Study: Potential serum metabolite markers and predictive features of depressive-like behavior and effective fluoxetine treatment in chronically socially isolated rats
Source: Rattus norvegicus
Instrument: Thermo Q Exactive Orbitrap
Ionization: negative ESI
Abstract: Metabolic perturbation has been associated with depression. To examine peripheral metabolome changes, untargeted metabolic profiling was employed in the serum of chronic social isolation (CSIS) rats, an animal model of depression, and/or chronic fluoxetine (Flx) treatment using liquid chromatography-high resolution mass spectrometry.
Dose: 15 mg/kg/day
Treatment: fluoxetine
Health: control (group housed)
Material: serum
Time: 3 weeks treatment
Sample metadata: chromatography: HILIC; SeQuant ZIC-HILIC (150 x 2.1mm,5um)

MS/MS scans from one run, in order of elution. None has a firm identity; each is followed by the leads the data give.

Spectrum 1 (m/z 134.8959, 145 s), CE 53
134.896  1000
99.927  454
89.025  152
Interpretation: Reads as inorganic or metal-containing ion. A better scan would help confirm this. The spectrum may be mixed.

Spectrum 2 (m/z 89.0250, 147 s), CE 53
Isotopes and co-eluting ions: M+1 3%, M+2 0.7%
89.025  1000 "precursor"
71.014  28 "C3H3O2- loss of H2O"
87.009  24
72.993  6 "C2HO3- loss of CH4"
Interpretation: Ion C3H5O3-, likely [M-H]- of C3H6O3; structure open.
Ranked candidates for C3H6O3 [M-H]-: 0.12 Lactic acid, CC(O)C(=O)O | 0.08 1,1-dihydroxypropan-2-one, CC(=O)C(O)O | 0.06 Dihydroxyacetone, O=C(CO)CO | 0.05 prop-2-ene-1,1,2-triol, C=C(O)C(O)O | 0.04 3,3-dihydroxypropanal, O=CCC(O)O | 0.65 something else

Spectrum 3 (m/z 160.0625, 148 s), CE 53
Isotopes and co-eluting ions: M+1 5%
74.025  1000 "C2H4NO2- loss of C4H6O2"
98.026  321 "C4H4NO2- loss of C2H6O2"
88.041  264 "C3H6NO2- loss of C3H4O2"
130.052  138 "C5H8NO3- loss of CH2O"
91.976  131
70.030  118 "C3H4NO- loss of C3H6O3"
74.888  83
Interpretation: Ion C6H10NO4-, likely [M-H]- of C6H11NO4; structure open. Likely class: Carboxylic acids and derivatives.
Ranked candidates for C6H11NO4 [M-H]-: 0.36 N-acetyl-threonine, CC(=O)NC(C(=O)O)C(C)O | 0.64 something else

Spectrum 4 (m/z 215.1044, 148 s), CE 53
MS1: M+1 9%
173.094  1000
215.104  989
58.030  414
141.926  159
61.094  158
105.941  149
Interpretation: Precursor loses C2H2O to 173.094.

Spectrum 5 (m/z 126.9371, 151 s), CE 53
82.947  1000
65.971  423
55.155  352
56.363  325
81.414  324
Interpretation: Reads as inorganic or metal-containing ion.

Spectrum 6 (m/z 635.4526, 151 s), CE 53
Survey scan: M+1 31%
635.452  1000 "precursor"
91.974  772
59.014  411 "C2H3O2-"
459.425  408
71.014  306 "C3H3O2-"
75.009  271 "C2H3O3-"
386.734  261
201.814  222
83.976  218
82.945  196
85.030  196 "C4H5O2-"
54.983  195
Interpretation: Ion C37H63O8-, likely [M-H]- of C37H64O8; structure open. A better scan would help confirm this.
Ranked candidates for C37H64O8 [M-H]-: 0.16 CCCCCCCCCCCCCCCCCCCCCCCCCc1cc(O)cc(OC2OC(C(=O)O)C(O)C(O)C2O)c1 (in silico) | 0.84 something else

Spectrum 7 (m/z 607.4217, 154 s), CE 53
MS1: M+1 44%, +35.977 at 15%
607.423  1000 "precursor"
431.391  582 "C29H51O2-"
59.014  359 "C2H3O2-"
71.014  349 "C3H3O2-"
389.379  164
75.009  159 "C2H3O3-"
85.030  135 "C4H5O2-"
99.009  118 "C4H3O3-"
81.035  113 "C5H5O-"
87.009  91 "C3H3O3-"
113.027  85
75.969  80
111.934  78
71.054  77
Interpretation: Ion C35H59O8-, likely [M-H]- of C35H60O8; structure open.
Ranked candidates for C35H60O8 [M-H]-: 0.19 CCCCCCCCCCCCCCCCCCCCCCCc1cc(O)cc(OC2OC(C(=O)O)C(O)C(O)C2O)c1 (in silico) | 0.03 CCCCCCCCCCCCCCCCCCCCCCCc1cc(O)cc(OC(=O)C2OC(O)C(O)C(O)C2O)c1 (in silico) | 0.78 something else

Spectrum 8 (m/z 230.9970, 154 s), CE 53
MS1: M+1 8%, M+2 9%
123.046  1000 "C7H7O2-"
153.057  565
91.976  211
122.039  159
135.046  151 "C8H7O2- loss of O4S"
79.958  137
95.051  110 "C6H7O-"
161.101  79
132.933  69
Interpretation: Ion C8H7O6S-, likely [M-H]- of C8H8O6S; structure open. A better scan would help confirm this.
Ranked candidates for C8H8O6S [M-H]-: 0.19 Vanillin-4-sulfate, COc1cc(C=O)ccc1OS(=O)(=O)O | 0.81 something else
